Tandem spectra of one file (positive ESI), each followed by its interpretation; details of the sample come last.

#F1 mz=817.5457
116.9669	2
163.1123	2
179.1046	2
184.0747	1
195.0364	16
196.0431	3
203.1426	1
217.1581	10
219.1739	54
260.1685	3
336.1871	1
346.1757	7	C18H24N3O4+
526.2906	2
554.3673	3	C37H48NO3+
564.3436	37	C33H46N3O5+
576.2639	2
576.2901	1
622.3430	5
623.3516	5
632.3337	13	C36H46N3O7+
675.1107	4
688.4020	18
720.5444	2
723.5528	2
726.4442	1
744.4662	9
757.3085	1
761.4678	2
772.5352	7
782.4975	1
782.5170	11	C48H68N3O6+ (loss of H2O + NH3)
800.5266	2	C48H70N3O7+ (loss of NH3)
817.5513	100	C48H73N4O7+ precursor
Annotation: C48H73N4O7+; most likely C48H69N3O7 as [M+NH4]+. No structure assigned. Estimated probability 0.72. Retention time: 5.3 min.
Chance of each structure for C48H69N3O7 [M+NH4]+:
CC(C)(C)c1cc(Cn2c(=O)n(Cc3cc(C(C)(C)C)c(O)c(C(C)(C)C)c3)c(=O)n(C(O)c3cc(C(C)(C)C)c(O)c(C(C)(C)C)c3)c2=O)cc(C(C)(C)C)c1O (in silico) (12%)
CC(C)(C)c1cc(Cn2c(=O)n(Cc3cc(C(C)(C)C)c(O)c(C(C)(C)C)c3)c(=O)n(Cc3cc(C(C)(C)C)c(O)c(C(C)(C)CO)c3)c2=O)cc(C(C)(C)C)c1O (in silico) (4%)
none of these (84%)

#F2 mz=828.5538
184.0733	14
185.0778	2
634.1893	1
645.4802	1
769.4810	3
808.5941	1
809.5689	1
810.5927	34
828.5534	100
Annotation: Best ion formula, uncertain: C48H79NO8P+. Retention time: 5.4 min.

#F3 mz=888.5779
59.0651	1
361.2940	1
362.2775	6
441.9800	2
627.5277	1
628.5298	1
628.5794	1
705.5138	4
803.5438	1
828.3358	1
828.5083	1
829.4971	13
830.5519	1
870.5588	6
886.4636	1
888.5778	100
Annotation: Best ion formula, uncertain: C50H83NO10P+. This scan alone may not settle the call. Retention time: 5.4 min.

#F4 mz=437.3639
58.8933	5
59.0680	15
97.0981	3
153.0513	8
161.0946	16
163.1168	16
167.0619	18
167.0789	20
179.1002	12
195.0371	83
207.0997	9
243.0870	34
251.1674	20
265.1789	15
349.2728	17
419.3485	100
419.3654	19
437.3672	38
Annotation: Best ion formula, uncertain: C27H49O4+. This scan alone may not settle the call. Retention time: 5.4 min.

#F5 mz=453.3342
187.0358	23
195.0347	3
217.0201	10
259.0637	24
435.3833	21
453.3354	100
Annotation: Best ion formula, uncertain: C28H46NaO3+. This ion alone may not settle the call. Retention time: 5.4 min.

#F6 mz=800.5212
184.0724	19	C9H12O4+•
469.3637	2
546.4034	1
617.4507	12
617.4908	4
741.4486	18	C41H67NaO8P+ (loss of C3H9N)
741.5036	14
800.5231	100	C44H76NNaO8P+ precursor
Annotation: Best ion formula, uncertain: C44H76NNaO8P+. Class: Glycerophospholipids. Estimated probability 0.77. Retention time: 5.5 min.

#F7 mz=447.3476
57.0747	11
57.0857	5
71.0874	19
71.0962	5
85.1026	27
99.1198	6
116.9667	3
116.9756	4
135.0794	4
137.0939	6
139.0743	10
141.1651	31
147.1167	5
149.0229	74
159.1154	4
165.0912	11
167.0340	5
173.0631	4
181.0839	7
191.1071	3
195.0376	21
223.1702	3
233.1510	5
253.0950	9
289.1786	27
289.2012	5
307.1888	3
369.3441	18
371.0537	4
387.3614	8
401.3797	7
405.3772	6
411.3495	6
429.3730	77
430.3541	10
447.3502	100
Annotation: Composition C28H47O4+; not identified further. Retention time: 5.5 min.

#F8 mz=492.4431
59.0620	3
59.0728	3
179.1108	3
195.0340	7
289.1749	2
429.3743	100	C29H49O2+ (loss of C2H9NO)
447.3503	4
492.4403	67	C31H58NO3+ precursor
Annotation: Best ion formula, uncertain: C31H58NO3+. Estimated probability 0.79. Retention time: 5.5 min.

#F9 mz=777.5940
146.9837	1
184.0732	29	C5H15NO4P+
281.0536	1
315.1119	1
342.0257	2
355.0669	2
356.0754	1
371.1015	2
372.1122	1
430.0921	3
446.1239	2
489.2372	1
504.1207	1
519.1373	1
520.1439	1
572.4819	3	C33H67NO4P+
583.2456	1
592.5967	1
593.4496	3
594.4639	13	C35H65NO4P+
717.4364	2
718.4504	13
742.2133	1
759.5710	1
759.5834	1
775.1322	1
777.5898	100	C45H82N2O6P+ precursor
Annotation: Best ion formula, uncertain: C45H82N2O6P+. This scan alone may not settle the call. Estimated probability 0.65. Retention time: 5.5 min.

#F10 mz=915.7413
59.0669	3
184.0765	5
469.3292	29	C28H46NaO4+
469.3671	100
721.5550	5
721.5928	5
857.6097	3
915.7410	53	C58H100NaO6+ precursor
Annotation: Best ion formula, uncertain: C58H100NaO6+. This ion alone may not settle the call. Estimated probability 0.89. Retention time: 5.5 min.

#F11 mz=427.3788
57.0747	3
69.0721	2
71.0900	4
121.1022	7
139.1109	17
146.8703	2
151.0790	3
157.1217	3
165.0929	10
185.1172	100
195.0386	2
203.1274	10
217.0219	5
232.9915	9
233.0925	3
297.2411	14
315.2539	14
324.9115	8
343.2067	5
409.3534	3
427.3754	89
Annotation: Small ions: 121.1022 C9H13+. Tentative formulas, best first: C26H51O4+ (score 0.39, explains 35%). Retention time: 5.5 min.

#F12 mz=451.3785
57.0741	6
59.0644	12
71.0878	9
85.1044	6
151.0753	16	C9H11O2+
165.0911	19	C10H13O2+
177.0914	19	C11H13O2+
179.1056	6
181.0874	4	C10H13O3+
191.1094	9
193.1286	5
195.0362	5
195.1042	5
201.1316	5
205.1238	7	C13H17O2+
209.1182	4	C12H17O3+
223.1368	7
233.1556	4	C15H21O2+
237.1491	6	C14H21O3+
247.1669	6
251.1636	8	C15H23O3+
265.1831	14
275.2047	5
279.1962	11	C17H27O3+
293.2122	7	C18H29O3+
304.8625	4
307.2259	13	C19H31O3+
317.2494	4
321.2437	7	C20H33O3+
335.2550	5
373.3102	8	C25H41O2+ (loss of C3H10O2)
390.9775	22
391.1044	5
391.3204	20	C25H43O3+ (loss of C3H8O)
409.3318	41	C25H45O4+ (loss of C3H6)
451.3812	100	C28H51O4+ precursor
Annotation: Best ion formula, uncertain: C28H51O4+. This scan alone may not settle the call. Estimated probability 0.77. Retention time: 5.6 min.

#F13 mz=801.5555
203.1433	3
219.1753	100	C15H23O+
728.4653	5	C44H62N3O6+ (loss of C4H11N)
784.5292	28	C48H70N3O6+ (loss of NH3)
799.0158	2
801.5560	66	C48H73N4O6+ precursor
Annotation: Tentatively Irganox 3114, CC(C)(C)c1cc(Cn2c(=O)n(Cc3cc(C(C)(C)C)c(O)c(C(C)(C)C)c3)c(=O)n(Cc3cc(C(C)(C)C)c(O)c(C(C)(C)C)c3)c2=O)cc(C(C)(C)C)c1O (C48H69N3O6, [M+NH4]+). Class: Benzene and substituted derivatives. Estimated probability 0.66. Retention time: 5.6 min.
Chance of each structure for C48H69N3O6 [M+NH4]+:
Irganox 3114, CC(C)(C)c1cc(Cn2c(=O)n(Cc3cc(C(C)(C)C)c(O)c(C(C)(C)C)c3)c(=O)n(Cc3cc(C(C)(C)C)c(O)c(C(C)(C)C)c3)c2=O)cc(C(C)(C)C)c1O (66%)
none of these (34%)

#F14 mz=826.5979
184.0737	18	C5H15NO4P+
219.1764	2
643.4717	3	C36H68O7P+
767.4682	3
808.5887	51	C46H83NO8P+ (loss of H2O)
826.5980	100	C46H85NO9P+ precursor
Annotation: Probably PC 38:4;O, C46H84NO9P, as [M+H]+. This scan alone may not settle the call. Estimated probability 0.71. Retention time: 5.6 min.

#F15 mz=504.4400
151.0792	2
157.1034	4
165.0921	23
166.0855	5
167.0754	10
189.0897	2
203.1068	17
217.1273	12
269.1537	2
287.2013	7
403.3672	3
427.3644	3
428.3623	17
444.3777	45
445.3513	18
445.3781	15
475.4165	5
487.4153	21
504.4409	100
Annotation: Best ion formula, uncertain: C32H58NO3+. This scan alone may not settle the call. Retention time: 5.6 min.

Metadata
Source given for the study: Homo sapiens/Rattus norvegicus
Study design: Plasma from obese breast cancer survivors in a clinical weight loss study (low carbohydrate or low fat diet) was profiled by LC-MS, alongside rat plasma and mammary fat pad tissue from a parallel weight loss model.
Method: QTOF positive mode
Title: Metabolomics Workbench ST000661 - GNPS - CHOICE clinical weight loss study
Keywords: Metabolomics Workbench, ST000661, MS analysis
